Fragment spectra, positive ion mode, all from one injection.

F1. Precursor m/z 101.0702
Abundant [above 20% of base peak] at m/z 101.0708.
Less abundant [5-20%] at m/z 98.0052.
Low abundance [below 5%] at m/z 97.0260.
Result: Best ion formula, uncertain: C4H9N2O+. A better scan would help confirm this. Eluted at 784 s.

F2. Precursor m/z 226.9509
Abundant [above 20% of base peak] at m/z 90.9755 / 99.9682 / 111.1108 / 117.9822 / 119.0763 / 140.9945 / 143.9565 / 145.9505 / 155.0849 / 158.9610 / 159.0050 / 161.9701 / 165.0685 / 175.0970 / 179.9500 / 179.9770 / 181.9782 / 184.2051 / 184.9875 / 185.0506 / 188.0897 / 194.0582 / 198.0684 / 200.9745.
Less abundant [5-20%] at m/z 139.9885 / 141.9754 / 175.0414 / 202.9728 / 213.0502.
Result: Likely inorganic or metal-containing ion. A better scan would help confirm this. Eluted at 784 s.

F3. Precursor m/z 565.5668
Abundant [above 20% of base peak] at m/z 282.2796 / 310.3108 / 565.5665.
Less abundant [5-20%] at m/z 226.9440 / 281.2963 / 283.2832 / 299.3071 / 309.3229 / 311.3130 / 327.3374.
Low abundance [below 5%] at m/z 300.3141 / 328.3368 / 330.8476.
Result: [M+H]+ of C36H72N2O2; probably N-[2-(hexadecanoylamino)ethyl]octadecanamide, CCCCCCCCCCCCCCCCCC(=O)NCCNC(=O)CCCCCCCCCCCCCCC or a near isomer. Eluted at 785 s.
Fragment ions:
  281.2963: C18H37N2+
  282.2796: C18H36NO+
  299.3071: C18H39N2O+
  310.3108: C20H40NO+
  327.3374: C20H43N2O+
  565.5665: precursor
Candidates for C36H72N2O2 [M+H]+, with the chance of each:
  N-[2-(hexadecanoylamino)ethyl]octadecanamide, CCCCCCCCCCCCCCCCCC(=O)NCCNC(=O)CCCCCCCCCCCCCCC (0.72)
  something else (0.28)

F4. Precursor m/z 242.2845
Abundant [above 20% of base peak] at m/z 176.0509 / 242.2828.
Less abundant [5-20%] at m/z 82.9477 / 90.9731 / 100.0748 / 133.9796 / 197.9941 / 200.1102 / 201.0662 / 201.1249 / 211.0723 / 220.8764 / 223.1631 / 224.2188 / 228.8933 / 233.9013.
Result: Best ion formula, uncertain: C16H36N+. Eluted at 792 s.

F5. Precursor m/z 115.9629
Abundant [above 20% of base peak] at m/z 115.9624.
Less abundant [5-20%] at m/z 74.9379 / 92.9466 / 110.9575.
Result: Likely inorganic or metal-containing ion. Eluted at 793 s.

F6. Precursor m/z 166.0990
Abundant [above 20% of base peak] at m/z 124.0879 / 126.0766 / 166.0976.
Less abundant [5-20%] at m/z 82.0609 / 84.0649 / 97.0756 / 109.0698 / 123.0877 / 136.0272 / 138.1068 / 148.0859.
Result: Best ion formula, uncertain: C8H12N3O+. A better scan would help confirm this. Eluted at 794 s.

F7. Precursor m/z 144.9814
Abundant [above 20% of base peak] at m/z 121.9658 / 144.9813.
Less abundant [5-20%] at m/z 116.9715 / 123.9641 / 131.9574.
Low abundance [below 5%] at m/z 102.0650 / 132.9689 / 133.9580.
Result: Likely inorganic or metal-containing ion. Eluted at 798 s.

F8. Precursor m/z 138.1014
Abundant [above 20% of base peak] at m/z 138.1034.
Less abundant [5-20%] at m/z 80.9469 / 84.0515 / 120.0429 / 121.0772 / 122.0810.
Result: Best ion formula, uncertain: C7H12N3+. A better scan would help confirm this. Eluted at 800 s.

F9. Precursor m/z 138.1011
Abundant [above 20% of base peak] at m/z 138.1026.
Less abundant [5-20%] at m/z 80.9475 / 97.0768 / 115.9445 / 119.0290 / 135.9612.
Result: Best ion formula, uncertain: C7H12N3+. A better scan would help confirm this. Eluted at 801 s.

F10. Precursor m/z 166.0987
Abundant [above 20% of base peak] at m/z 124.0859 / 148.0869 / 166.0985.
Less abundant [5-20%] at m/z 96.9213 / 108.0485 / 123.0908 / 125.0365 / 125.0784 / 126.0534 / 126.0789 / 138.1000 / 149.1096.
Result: Best ion formula, uncertain: C8H12N3O+. A better scan would help confirm this. Eluted at 801 s.
Fragment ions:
  123.0908: C7H11N2+ (HNCO lost)
  124.0859: C6H10N3+ (C2H2O lost)
  148.0869: C8H10N3+ (H2O lost)
  166.0985: precursor
Candidates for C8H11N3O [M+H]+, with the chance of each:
  N-(2,5-dimethylpyrimidin-4-yl)acetamide, CC(=O)Nc1nc(C)ncc1C (in silico) (0.06)
  CC(=O)Nc1cnc(C)nc1C (in silico) (0.03)
  CC(=O)Nc1nc(C)cnc1C (in silico) (0.03)
  something else (0.88)

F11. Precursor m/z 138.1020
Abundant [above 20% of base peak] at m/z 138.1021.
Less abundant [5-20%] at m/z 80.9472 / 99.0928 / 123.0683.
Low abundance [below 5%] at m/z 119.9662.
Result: Best ion formula, uncertain: C7H12N3+. A better scan would help confirm this. Eluted at 805 s.

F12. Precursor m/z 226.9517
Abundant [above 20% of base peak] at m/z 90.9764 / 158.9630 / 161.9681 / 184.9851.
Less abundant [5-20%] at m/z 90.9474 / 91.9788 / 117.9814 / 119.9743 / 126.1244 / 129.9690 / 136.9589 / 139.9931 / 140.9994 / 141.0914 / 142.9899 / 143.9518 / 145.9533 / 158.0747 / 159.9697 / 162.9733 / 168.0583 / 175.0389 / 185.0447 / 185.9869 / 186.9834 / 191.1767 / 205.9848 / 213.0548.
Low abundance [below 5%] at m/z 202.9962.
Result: Likely inorganic or metal-containing ion. Eluted at 806 s.

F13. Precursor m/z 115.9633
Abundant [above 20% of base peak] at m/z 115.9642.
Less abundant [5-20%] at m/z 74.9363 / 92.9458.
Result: Likely inorganic or metal-containing ion. A better scan would help confirm this. Eluted at 808 s.

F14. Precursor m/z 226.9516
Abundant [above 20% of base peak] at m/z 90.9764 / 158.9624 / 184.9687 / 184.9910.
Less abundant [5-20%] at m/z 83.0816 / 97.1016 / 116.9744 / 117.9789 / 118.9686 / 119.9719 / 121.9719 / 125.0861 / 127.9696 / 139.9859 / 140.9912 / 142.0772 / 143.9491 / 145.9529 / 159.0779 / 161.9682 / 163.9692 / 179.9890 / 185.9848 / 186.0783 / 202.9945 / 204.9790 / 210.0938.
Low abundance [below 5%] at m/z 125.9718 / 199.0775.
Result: Likely inorganic or metal-containing ion. A better scan would help confirm this. Eluted at 808 s.

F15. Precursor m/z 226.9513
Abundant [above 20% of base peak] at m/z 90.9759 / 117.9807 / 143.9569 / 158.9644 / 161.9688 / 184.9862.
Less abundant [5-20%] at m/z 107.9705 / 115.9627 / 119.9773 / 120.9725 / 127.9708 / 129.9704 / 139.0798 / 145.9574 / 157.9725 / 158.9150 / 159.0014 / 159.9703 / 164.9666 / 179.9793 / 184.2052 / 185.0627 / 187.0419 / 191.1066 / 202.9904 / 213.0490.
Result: Likely inorganic or metal-containing ion. Eluted at 810 s.

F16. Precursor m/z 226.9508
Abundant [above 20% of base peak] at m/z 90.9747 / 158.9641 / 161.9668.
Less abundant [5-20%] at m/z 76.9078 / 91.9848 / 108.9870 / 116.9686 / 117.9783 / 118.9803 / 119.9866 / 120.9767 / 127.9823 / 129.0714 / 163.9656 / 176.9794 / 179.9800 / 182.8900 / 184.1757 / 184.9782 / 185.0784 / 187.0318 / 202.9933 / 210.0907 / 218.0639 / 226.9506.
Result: Likely inorganic or metal-containing ion. A better scan would help confirm this. Eluted at 811 s.

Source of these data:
Source: Citrus sinensis
MS platform: maXis 4G
Preparation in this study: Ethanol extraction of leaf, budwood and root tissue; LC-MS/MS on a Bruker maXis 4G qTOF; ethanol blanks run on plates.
Run details: health: Sick; strain: Hamlin scion; extract: ethanol; material: Budwood; disease rating: 3.5; genotype: rootstock Swingle; setting: orchard grove
Data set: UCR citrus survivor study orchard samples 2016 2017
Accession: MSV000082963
